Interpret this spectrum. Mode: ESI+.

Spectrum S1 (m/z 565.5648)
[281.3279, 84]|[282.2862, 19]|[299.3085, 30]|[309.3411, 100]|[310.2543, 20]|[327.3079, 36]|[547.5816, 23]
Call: Composition C36H73N2O2+; not identified further. This scan alone may not settle the call. Some main peaks are unassigned, so the spectrum may be mixed. Observed at 23.1 min.

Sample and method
Source given for the study: soil microbial community
Acquired on: LTQ Orbitrap Velos Pro
Sample: time: 90 min after wet-up; treatment: rewetting with water to 19% gravimetric water; method: LC-MS/MS positive mode, reversed-phase lipidomics; material: arid grassland soil
Dataset: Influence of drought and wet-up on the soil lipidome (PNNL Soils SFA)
Tags: soil lipidomics, drought, wet-up
Accession: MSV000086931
